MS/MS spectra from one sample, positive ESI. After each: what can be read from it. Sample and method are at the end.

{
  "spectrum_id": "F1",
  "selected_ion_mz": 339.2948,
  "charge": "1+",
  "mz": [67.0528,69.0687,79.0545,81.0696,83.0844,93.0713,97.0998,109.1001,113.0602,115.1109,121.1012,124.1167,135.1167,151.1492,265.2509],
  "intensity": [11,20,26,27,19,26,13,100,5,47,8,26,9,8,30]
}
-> Low-mass fragments fit 135.1167 C10H15+, 83.0844 C6H11+, 81.0696 C6H9+, 79.0545 C6H7+, 69.0687 C5H9+. No formula scored well. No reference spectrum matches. It comes off at 7.0 min.

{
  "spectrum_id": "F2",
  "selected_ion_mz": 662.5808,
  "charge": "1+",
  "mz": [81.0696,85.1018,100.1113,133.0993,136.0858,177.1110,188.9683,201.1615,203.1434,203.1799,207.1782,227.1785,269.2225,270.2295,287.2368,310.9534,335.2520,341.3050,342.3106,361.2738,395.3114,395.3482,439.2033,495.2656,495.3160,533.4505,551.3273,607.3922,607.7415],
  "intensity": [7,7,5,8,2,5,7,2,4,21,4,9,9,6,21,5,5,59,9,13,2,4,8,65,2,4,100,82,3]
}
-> Peaks explained: 361.2738 C23H37O3+, 341.3050 C21H41O3+, 287.2368 C20H31O+, 203.1799 C15H23+. Composition C41H76NO5+; not identified further. Some main peaks are unassigned, so the spectrum may be mixed. It comes off at 7.0 min.

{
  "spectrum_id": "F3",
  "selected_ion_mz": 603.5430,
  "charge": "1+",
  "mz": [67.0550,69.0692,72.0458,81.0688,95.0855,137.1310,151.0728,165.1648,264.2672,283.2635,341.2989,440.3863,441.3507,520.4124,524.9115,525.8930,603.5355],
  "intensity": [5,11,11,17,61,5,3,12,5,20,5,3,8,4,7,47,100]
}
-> Best ion formula, uncertain: C39H71O4+. It comes off at 7.0 min.

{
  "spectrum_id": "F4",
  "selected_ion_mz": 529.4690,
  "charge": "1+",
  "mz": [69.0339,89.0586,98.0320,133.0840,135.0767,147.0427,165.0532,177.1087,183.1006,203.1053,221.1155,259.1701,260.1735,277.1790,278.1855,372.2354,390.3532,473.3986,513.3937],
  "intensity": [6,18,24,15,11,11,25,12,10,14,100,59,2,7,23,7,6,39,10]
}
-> Assigned ions: 473.3986 C31H53O3+, 277.1790 C17H25O3+, 259.1701 C17H23O2+, 221.1155 C13H17O3+, 203.1053 C13H15O2+, 183.1006 C10H15O3+. Tentatively CCCCCCCCCCCCCCCCCCOC(=O)C=Cc1cc(C(C)(C)C)c(O)c(C(C)(C)C)c1 or a related isomer (C35H60O3, [M+H]+). (p = 0.63). It comes off at 7.0 min.
Candidates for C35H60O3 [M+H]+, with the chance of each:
  CCCCCCCCCCCCCCCCCCOC(=O)C=Cc1cc(C(C)(C)C)c(O)c(C(C)(C)C)c1 (0.63)
  other (0.37)

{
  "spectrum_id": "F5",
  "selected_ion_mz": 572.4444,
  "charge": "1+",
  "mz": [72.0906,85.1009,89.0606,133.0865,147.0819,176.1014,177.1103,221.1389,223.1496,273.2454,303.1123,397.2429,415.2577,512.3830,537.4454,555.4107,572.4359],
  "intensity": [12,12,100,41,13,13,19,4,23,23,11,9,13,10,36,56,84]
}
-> Mass differences fit NH3 to 555.4107. Best ion formula, uncertain: C28H62NO10+. This scan alone may not settle the call. (p = 0.60). It comes off at 7.1 min.

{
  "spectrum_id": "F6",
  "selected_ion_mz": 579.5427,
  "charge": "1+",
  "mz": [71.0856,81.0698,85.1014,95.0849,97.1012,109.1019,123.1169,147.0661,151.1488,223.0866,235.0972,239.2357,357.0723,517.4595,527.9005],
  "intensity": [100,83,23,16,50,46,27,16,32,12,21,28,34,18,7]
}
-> Best ion formula, uncertain: C37H71O4+. This scan alone may not settle the call. (p = 0.63). It comes off at 7.1 min.

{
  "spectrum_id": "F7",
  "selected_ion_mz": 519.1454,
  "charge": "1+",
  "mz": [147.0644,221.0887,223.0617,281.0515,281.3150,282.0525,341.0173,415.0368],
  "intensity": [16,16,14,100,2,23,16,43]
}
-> Likely siloxane background ion. (p = 0.95). It comes off at 7.4 min.

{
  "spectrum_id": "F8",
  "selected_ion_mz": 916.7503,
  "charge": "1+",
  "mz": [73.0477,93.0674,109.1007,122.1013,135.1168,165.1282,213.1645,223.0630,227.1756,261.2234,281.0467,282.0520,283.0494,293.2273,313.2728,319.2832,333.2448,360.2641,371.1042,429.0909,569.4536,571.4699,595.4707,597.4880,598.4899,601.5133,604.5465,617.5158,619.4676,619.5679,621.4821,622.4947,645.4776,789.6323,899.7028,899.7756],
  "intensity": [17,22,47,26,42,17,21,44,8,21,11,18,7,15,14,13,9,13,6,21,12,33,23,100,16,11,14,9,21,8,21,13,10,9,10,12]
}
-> Fragments: 597.4880 C39H65O4+, 571.4699 C37H63O4+, 135.1168 C10H15+, 109.1007 C8H13+. Best ion formula, uncertain: C59H98NO6+. Class: Glycerolipids. (p = 0.74). It comes off at 7.5 min.

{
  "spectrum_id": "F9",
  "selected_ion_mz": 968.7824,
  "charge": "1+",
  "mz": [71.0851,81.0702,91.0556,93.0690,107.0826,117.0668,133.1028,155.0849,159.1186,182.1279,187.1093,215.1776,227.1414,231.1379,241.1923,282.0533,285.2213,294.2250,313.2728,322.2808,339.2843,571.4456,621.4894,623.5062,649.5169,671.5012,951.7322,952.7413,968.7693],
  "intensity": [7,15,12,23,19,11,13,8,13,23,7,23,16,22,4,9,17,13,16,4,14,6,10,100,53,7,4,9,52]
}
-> Fragments: 649.5169 C43H69O4+, 285.2213 C20H29O+, 231.1379 C15H19O2+, 93.0690 C7H9+. Best ion formula, uncertain: C63H102NO6+. (p = 0.58). It comes off at 7.6 min.

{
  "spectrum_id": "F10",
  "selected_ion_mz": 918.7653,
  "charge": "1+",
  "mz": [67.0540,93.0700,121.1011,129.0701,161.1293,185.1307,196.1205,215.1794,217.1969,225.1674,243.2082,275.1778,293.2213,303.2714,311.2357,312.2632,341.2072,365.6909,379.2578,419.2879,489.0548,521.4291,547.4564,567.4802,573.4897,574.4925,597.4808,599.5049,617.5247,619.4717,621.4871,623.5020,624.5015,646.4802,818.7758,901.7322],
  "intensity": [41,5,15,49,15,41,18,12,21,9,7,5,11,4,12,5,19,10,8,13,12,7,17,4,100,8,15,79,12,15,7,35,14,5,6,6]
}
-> Fragment formulas: 599.5049 C39H67O4+, 129.0701 C10H9+, 67.0540 C5H7+. Best ion formula, uncertain: C59H100NO6+. (p = 0.83). It comes off at 7.7 min.

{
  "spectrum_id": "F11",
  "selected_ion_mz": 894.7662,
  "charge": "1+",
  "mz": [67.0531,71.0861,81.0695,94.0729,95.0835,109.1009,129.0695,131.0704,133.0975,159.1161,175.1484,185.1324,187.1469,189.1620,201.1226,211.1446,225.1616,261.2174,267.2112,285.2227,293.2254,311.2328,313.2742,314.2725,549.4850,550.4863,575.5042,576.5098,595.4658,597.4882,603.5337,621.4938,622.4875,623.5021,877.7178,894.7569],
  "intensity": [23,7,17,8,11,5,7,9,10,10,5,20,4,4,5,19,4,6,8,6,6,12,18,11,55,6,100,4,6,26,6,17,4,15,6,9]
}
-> Assigned ions: 597.4882 C39H65O4+, 575.5042 C37H67O4+, 549.4850 C35H65O4+, 67.0531 C5H7+. Ion C57H100NO6+, likely [M+NH4]+ of C57H96O6; structure open. (p = 0.85). It comes off at 7.7 min.

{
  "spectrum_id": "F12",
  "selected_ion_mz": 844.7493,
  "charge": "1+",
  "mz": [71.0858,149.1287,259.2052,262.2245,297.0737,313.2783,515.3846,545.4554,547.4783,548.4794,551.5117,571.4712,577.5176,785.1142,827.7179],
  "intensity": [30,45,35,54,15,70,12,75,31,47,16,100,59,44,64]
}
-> Mass differences fit NH3 to 827.7179. Fragments: 577.5176 C37H69O4+, 571.4712 C37H63O4+, 545.4554 C35H61O4+, 259.2052 C18H27O+. Best ion formula, uncertain: C53H98NO6+. Class: Glycerolipids. (p = 0.84). It comes off at 7.8 min.

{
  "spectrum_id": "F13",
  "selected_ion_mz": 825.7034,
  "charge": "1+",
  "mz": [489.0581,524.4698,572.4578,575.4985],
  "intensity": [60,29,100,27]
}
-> Best ion formula, uncertain: C53H93O6+. It comes off at 7.8 min.

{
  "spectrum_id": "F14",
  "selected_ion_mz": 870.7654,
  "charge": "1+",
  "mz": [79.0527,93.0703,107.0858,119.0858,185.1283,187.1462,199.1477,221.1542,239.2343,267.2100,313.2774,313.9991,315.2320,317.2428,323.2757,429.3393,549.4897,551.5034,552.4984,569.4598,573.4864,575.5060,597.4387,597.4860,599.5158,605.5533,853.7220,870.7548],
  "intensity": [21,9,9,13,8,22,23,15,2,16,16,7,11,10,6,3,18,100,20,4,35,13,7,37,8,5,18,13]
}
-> Fragment formulas: 853.7220 C55H97O6+, 597.4860 C39H65O4+, 573.4864 C37H65O4+, 552.4984 C34H66NO4+, 551.5034 C35H67O4+, 199.1477 C15H19+. Best ion formula, uncertain: C55H100NO6+. Class: Glycerolipids. (p = 0.86). It comes off at 7.8 min.

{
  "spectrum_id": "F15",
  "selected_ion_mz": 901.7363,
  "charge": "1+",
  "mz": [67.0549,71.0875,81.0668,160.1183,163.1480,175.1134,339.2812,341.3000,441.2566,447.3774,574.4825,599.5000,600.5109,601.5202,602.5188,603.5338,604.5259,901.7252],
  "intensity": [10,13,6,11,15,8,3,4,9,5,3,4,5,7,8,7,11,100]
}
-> Peaks explained: 603.5338 C39H71O4+, 601.5202 C39H69O4+, 599.5000 C39H67O4+, 441.2566 C34H33+, 163.1480 C12H19+, 67.0549 C5H7+. Best ion formula, uncertain: C59H97O6+. It comes off at 7.8 min.

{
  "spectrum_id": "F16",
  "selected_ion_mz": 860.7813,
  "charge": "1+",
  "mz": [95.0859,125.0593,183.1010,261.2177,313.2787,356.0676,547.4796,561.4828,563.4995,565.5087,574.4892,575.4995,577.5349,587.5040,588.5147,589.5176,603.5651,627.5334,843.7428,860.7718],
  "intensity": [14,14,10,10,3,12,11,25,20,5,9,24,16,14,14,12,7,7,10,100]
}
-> Fragments: 587.5040 C38H67O4+, 575.4995 C37H67O4+, 563.4995 C36H67O4+, 95.0859 C7H11+. Best ion formula, uncertain: C54H102NO6+. Class: Glycerolipids. (p = 0.76). It comes off at 7.9 min.

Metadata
Instrument: 6560 Q-TOF LC/MS
Study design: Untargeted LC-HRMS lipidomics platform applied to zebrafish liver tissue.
Preparation in this study: Lipid extraction of zebrafish liver; LC-MS/MS on an Agilent 6560 ion mobility Q-TOF, MS2 acquisition of pooled QC samples.
Sample: run type: pooled QC
Dataset: Lipidomics of zebrafish liver tissues
MassIVE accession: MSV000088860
